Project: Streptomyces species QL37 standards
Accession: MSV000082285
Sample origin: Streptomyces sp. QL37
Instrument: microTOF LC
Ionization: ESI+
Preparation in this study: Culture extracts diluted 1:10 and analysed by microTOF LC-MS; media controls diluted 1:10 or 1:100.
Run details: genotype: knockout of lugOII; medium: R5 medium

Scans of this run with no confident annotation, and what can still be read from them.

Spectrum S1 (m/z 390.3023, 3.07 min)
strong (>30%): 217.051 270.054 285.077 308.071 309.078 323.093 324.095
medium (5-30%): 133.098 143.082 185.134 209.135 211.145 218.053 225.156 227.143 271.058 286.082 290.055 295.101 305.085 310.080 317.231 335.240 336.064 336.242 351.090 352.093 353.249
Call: Ion formula probably C24H40NO3+. This scan alone may not settle the call. Much of the strong signal is not assigned to this ion.

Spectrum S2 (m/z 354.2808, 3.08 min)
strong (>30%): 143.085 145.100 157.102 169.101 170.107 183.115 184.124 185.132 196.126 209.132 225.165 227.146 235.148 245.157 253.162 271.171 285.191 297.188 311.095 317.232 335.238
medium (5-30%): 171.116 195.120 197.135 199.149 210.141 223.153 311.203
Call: The ion is C24H36NO+. This ion alone may not settle the call.

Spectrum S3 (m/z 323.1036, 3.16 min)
strong (>30%): 263.083 [C16H11N2O2+ (loss of C2H4O2)]
medium (5-30%): 185.072 [C11H9N2O+] 206.083 207.091 [C14H11N2+] 217.081 222.081 234.076 [C12H12NO4+ (loss of C6H3N)] 235.088 [C15H11N2O+ (loss of C3H4O3)] 264.085 265.095 [C16H13N2O2+ (loss of C2H2O2)] 281.091 [C16H13N2O3+ (loss of C2H2O)] 282.102 291.074 [C17H11N2O3+ (loss of CH4O)] 309.092
weak (<5%): 119.084 173.061 205.079 213.068 221.075 223.077 236.076 247.087 [C16H11N2O+ (loss of C2H4O3)] 248.090 278.186 280.142 303.236 321.202 323.099 [C18H15N2O4+ (precursor)]
Call: [M+H]+ of C18H14N2O4; best candidate, uncertain: COC(=O)c1cc2c([nH]c3ccccc32)c(-c2ccc(CO)o2)n1. Confidence 0.59.
Chance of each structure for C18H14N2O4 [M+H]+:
- COC(=O)c1cc2c([nH]c3ccccc32)c(-c2ccc(CO)o2)n1 59%
- not listed 41%

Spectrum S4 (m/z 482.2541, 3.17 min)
strong (>30%): 105.070 [C8H9+] 121.063 129.066 131.083 265.117 273.146 [C17H21O3+] 285.130 [C14H21O6+] 287.129 [C17H19O4+] 464.245 [C28H34NO5+ (loss of H2O)] 480.246 482.258 [C28H36NO6+ (precursor)]
medium (5-30%): 143.081 147.075 155.087 [C12H11+] 157.096 173.062 183.113 185.128 193.102 [C15H13+] 197.120 207.116 [C16H15+] 213.117 218.108 253.090 261.126 [C19H17O+] 270.142 343.177 446.236 [C28H32NO4+ (loss of 2 H2O)]
Call: Ion formula probably C28H36NO6+. This scan alone may not settle the call. Confidence 0.73.

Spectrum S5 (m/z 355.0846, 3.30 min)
strong (>30%): 203.035 [C11H7O4+] 309.078 [C18H13O5+ (loss of CH2O2)]
medium (5-30%): 291.066 [C18H11O4+ (loss of CH2O2 + H2O)] 295.063 [C17H11O5+ (loss of C2H4O2)] 310.081
weak (<5%): 175.040 204.037 239.073 253.061 263.071 267.069 281.081 292.074 294.057 296.065 311.089 337.072
Call: Ion C19H15O7+, likely [M+H]+ of C19H14O7; structure open. Confidence 0.79.

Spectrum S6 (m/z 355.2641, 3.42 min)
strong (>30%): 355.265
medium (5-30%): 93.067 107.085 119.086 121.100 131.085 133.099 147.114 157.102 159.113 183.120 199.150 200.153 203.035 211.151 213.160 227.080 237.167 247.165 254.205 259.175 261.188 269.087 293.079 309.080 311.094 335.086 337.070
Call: Ion formula probably C24H35O2+. Much of the strong signal is not assigned to this ion.

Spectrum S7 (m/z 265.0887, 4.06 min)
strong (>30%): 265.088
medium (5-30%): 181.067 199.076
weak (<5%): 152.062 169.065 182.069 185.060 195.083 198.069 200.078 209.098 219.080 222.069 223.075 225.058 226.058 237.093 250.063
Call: Probably not a sample metabolite as such: calcium adduct ion, CaC11H17N2O3+. Confidence 0.69.

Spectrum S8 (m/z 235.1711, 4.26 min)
strong (>30%): 235.171 [C15H23O2+ (precursor)]
medium (5-30%): 91.053 [C7H7+] 123.050 136.078 179.107 [C11H15O2+ (loss of C4H8)] 180.111 219.137 [C14H19O2+ (loss of CH4)]
weak (<5%): 93.067 107.088 121.114 164.090
Call: Ion C15H23O2+, likely [M+H]+ of C15H22O2; structure open. Confidence 0.86.
Chance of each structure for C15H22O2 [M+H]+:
- heptyl 2-methylbenzoate, CCCCCCCOC(=O)c1ccccc1C 9%
- butyl 4-tert-butylbenzoate, CCCCOC(=O)c1ccc(C(C)(C)C)cc1 3%
- not listed 88%

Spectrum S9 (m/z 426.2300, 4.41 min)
strong (>30%): 234.042 [C11H8NO5+] 426.230 [C25H32NO5+ (precursor)]
medium (5-30%): 235.044 380.223 [C24H30NO3+ (loss of CH2O2)] 398.234 [C24H32NO4+ (loss of CO)]
weak (<5%): 95.082 109.095 135.113 136.074 188.032 189.037 190.053 191.183 192.062 206.047 207.044 216.025 236.053 [C11H10NO5+] 244.103 256.105 324.169 334.215 362.202 381.223 399.237 400.241 408.219 [C25H30NO4+ (loss of H2O)] 409.228
Call: [M+H]+ of C25H31NO5; best candidate, uncertain: Saccharoquinoline, CC1(C)CCCC2(C)C1CCC1(C)Oc3c(O)c(O)c4nc(C(=O)O)ccc4c3CC12. Confidence 0.54.
Chance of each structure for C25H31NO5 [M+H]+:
- Saccharoquinoline, CC1(C)CCCC2(C)C1CCC1(C)Oc3c(O)c(O)c4nc(C(=O)O)ccc4c3CC12 54%
- not listed 46%

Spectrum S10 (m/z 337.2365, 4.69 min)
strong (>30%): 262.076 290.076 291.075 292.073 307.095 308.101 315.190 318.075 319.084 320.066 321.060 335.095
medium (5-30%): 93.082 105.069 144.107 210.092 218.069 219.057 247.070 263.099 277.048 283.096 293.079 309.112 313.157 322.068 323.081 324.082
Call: Ion formula probably C18H34NaO4+. This ion alone may not settle the call.

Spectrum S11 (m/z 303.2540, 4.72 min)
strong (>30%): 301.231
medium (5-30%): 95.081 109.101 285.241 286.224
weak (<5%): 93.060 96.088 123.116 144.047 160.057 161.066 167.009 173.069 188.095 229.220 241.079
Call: Ion formula probably C17H35O4+. Much of the strong signal is not assigned to this ion.

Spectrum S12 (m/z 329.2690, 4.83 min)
strong (>30%): 93.068 95.084 [C7H11+] 97.097 107.083 109.100 [C8H13+] 121.101 [C9H13+] 135.117 [C10H15+] 219.212 [C16H27+] 237.221 [C16H29O+ (loss of C3H8O3)] 311.260 [C19H35O3+ (loss of H2O)]
medium (5-30%): 91.050 96.089 105.069 [C8H9+] 108.088 110.103 122.103 123.113 125.096 [C8H13O+] 136.123 137.129 139.112 [C9H15O+] 149.131 [C11H17+] 163.149 [C12H19+] 220.214 238.224 312.262
weak (<5%): 98.060 313.235 [C18H33O4+ (loss of CH4)]
Call: Ion C19H37O4+, likely [M+H]+ of C19H36O4; structure open. Confidence 0.98.

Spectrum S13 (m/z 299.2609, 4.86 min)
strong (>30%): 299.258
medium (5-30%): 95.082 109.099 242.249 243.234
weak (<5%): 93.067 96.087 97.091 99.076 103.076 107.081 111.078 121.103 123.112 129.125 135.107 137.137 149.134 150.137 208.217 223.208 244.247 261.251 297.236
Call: The ion is C18H35O3+. This scan alone may not settle the call.

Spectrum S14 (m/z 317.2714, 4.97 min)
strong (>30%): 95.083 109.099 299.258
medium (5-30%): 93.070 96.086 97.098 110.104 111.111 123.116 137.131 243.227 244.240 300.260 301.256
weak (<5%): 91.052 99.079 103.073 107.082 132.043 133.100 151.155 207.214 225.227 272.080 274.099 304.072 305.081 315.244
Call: The ion is C18H37O4+. Much of the strong signal is not assigned to this ion.

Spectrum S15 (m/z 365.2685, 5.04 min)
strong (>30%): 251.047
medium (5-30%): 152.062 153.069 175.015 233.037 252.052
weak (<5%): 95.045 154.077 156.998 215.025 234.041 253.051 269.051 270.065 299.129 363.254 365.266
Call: Ion formula probably C20H38NaO4+. This ion alone may not settle the call. Much of the strong signal is not assigned to this ion.

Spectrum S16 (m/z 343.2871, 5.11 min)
strong (>30%): 95.082 109.100 [C8H13+] 121.100 [C9H13+] 233.229 251.238 [C17H31O+ (loss of C3H8O3)] 325.275 [C20H37O3+ (loss of H2O)]
medium (5-30%): 91.049 93.067 97.096 107.084 [C8H11+] 111.083 123.116 [C9H15+] 125.093 135.117 [C10H15+] 149.131 [C11H17+] 177.162 [C13H21+] 234.233 252.240 326.278
weak (<5%): 94.071 96.088 108.087 110.102 122.106 136.116 137.130 139.108 163.146 [C12H19+]
Call: Ion C20H39O4+, likely [M+H]+ of C20H38O4; structure open. Confidence 0.85.

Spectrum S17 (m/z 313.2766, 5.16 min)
strong (>30%): 313.273 [C19H37O3+ (precursor)]
medium (5-30%): 95.081 109.100 [C8H13+] 257.249 [C16H33O2+ (loss of C3H4O)]
weak (<5%): 89.053 93.064 96.087 97.093 103.070 107.080 108.087 111.081 [C7H11O+] 113.096 123.117 [C9H15+] 135.115 [C10H15+] 149.137 201.186 [C12H25O2+] 215.198 [C13H27O2+ (loss of C6H10O)] 219.209 [C16H27+ (loss of C3H10O3)] 237.222 [C16H29O+ (loss of C3H8O2)] 256.262 258.254 273.074 275.253 293.185 296.295 297.276 311.186
Call: Ion formula probably C19H37O3+. This scan alone may not settle the call. Confidence 0.83.

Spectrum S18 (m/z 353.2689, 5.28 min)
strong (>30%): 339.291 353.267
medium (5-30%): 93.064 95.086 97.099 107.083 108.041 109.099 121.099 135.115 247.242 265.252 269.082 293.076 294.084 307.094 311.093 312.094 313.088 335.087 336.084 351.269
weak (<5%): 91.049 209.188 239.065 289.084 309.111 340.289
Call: The ion is C19H38NaO4+. This ion alone may not settle the call.

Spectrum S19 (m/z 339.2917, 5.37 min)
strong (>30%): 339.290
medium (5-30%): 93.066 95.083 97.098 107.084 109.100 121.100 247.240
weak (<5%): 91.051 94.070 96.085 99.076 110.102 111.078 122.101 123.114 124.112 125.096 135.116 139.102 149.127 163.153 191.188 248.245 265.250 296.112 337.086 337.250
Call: Ion C21H39O3+, likely [M+H]+ of C21H38O3; structure open.
